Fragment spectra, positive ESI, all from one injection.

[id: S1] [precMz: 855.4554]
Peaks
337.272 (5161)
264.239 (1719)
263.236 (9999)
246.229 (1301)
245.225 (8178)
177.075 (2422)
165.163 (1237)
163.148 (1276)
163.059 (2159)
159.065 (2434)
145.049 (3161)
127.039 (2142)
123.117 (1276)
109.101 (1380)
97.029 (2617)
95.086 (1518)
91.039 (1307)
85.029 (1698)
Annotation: Low-mass fragments fit 123.117 C9H15+, 109.101 C8H13+, 97.029 C5H5O2+, 95.086 C7H11+, 91.039 C3H7O3+, 85.029 C4H5O2+. Retention time: 899 s.

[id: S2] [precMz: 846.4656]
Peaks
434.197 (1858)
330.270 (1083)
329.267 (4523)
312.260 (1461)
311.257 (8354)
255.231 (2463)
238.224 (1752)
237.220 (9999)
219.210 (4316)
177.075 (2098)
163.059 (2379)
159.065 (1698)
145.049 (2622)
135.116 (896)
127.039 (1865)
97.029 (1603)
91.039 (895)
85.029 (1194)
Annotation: Low-mass fragments fit 97.029 C5H5O2+, 91.039 C3H7O3+, 85.029 C4H5O2+. Retention time: 868 s.

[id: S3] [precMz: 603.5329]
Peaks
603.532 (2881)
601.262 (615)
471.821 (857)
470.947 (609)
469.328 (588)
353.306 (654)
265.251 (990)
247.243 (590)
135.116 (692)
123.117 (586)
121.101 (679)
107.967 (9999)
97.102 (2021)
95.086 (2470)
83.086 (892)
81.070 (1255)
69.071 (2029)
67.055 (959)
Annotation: Low-mass fragments fit 123.117 C9H15+, 121.101 C9H13+, 97.102 C7H13+, 95.086 C7H11+, 83.086 C6H11+, 81.070 C6H9+, 69.071 C5H9+, 67.055 C5H7+. Retention time: 864 s.

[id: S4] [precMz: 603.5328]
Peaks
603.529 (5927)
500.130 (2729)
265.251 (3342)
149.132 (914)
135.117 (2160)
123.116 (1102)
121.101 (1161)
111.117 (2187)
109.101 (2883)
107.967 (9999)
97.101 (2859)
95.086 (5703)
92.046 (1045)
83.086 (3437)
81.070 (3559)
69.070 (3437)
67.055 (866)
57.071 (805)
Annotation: Low-mass fragments fit 135.117 C10H15+, 111.117 C8H15+, 109.101 C8H13+, 97.101 C7H13+, 95.086 C7H11+, 83.086 C6H11+, 81.070 C6H9+, 69.070 C5H9+. Retention time: 905 s.

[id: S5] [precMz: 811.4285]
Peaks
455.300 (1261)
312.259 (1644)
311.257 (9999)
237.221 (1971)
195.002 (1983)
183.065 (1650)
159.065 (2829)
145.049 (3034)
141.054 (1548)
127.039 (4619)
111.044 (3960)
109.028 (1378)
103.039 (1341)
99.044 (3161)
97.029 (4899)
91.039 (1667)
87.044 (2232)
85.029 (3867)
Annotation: Low-mass fragments fit 103.039 C4H7O3+, 97.029 C5H5O2+, 91.039 C3H7O3+, 87.044 C4H7O2+, 85.029 C4H5O2+. Retention time: 869 s.

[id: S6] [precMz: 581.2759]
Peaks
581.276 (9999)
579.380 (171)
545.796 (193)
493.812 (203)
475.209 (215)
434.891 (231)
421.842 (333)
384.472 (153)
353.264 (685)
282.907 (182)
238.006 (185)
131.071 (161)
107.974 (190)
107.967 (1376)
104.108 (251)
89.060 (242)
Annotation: Low-mass fragments fit 131.071 C6H11O3+, 104.108 C5H14NO+, 89.060 C4H9O2+. Retention time: 875 s.

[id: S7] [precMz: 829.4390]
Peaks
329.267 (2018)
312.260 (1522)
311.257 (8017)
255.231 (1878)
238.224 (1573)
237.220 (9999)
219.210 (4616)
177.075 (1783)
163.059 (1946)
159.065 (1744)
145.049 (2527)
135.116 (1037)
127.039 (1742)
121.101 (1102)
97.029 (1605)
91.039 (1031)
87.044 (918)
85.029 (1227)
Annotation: Low-mass fragments fit 121.101 C9H13+, 97.029 C5H5O2+, 91.039 C3H7O3+, 87.044 C4H7O2+, 85.029 C4H5O2+. Retention time: 868 s.

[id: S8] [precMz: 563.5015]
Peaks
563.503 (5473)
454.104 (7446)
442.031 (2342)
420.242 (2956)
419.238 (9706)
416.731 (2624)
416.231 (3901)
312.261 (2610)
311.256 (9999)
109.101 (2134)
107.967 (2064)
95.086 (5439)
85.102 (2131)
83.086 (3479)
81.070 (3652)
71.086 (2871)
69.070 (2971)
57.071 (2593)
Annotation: Low-mass fragments fit 109.101 C8H13+, 95.086 C7H11+, 85.102 C6H13+, 83.086 C6H11+, 81.070 C6H9+, 71.086 C5H11+, 69.070 C5H9+, 57.071 C4H9+. Retention time: 891 s.

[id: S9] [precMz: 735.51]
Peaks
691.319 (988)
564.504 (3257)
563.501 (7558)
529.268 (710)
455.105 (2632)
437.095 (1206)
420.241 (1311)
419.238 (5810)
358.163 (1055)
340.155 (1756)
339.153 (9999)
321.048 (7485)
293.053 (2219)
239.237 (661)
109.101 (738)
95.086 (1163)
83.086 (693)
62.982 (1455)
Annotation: Low-mass fragments fit 109.101 C8H13+, 95.086 C7H11+, 83.086 C6H11+. Retention time: 892 s.

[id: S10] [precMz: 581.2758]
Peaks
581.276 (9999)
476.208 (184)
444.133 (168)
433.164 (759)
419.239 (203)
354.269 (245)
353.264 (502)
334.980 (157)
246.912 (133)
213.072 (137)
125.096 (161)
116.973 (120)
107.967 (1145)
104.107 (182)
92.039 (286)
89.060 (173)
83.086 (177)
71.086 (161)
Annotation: Low-mass fragments fit 104.107 C5H14NO+, 89.060 C4H9O2+, 83.086 C6H11+, 71.086 C5H11+. Retention time: 906 s.

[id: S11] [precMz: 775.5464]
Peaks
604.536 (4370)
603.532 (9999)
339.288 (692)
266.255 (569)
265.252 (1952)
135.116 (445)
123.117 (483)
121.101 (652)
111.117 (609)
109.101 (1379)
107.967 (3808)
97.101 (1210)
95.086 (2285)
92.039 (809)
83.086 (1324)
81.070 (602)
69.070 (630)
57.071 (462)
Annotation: Low-mass fragments fit 121.101 C9H13+, 111.117 C8H15+, 109.101 C8H13+, 97.101 C7H13+, 95.086 C7H11+, 83.086 C6H11+, 81.070 C6H9+, 69.070 C5H9+. Retention time: 875 s.

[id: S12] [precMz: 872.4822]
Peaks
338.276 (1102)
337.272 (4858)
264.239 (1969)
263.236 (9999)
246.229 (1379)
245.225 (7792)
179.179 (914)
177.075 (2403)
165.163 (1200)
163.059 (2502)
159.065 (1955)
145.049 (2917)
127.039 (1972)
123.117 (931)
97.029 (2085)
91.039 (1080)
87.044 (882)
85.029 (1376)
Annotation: Low-mass fragments fit 123.117 C9H15+, 97.029 C5H5O2+, 91.039 C3H7O3+, 87.044 C4H7O2+, 85.029 C4H5O2+. Retention time: 899 s.

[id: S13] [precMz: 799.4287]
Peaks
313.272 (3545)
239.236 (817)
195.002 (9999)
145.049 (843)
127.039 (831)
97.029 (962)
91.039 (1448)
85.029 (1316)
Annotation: Low-mass fragments fit 97.029 C5H5O2+, 91.039 C3H7O3+, 85.029 C4H5O2+. Retention time: 895 s.

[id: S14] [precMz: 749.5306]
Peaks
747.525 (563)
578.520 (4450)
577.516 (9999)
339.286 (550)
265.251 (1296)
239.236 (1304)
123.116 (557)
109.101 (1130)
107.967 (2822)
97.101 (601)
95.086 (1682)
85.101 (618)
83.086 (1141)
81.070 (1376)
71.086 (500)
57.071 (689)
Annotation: Low-mass fragments fit 109.101 C8H13+, 97.101 C7H13+, 95.086 C7H11+, 85.101 C6H13+, 83.086 C6H11+, 81.070 C6H9+, 71.086 C5H11+, 57.071 C4H9+. Retention time: 876 s.

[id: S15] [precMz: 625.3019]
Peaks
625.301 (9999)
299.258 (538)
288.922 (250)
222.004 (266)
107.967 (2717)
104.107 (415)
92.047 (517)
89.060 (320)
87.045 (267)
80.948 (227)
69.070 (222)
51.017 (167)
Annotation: Low-mass fragments fit 104.107 C5H14NO+, 89.060 C4H9O2+, 87.045 C4H7O2+, 69.070 C5H9+. Retention time: 876 s.

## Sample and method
Sample origin: Nostoc punctiforme
Instrument: Q Exactive
Preparation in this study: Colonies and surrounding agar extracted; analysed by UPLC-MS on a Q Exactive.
Sample: extract: colony and surrounding agar; strain: ATCC 29133 (PCC 73102); genotype: wild type
Dataset: Nostoc punctiforme ATCC 29133
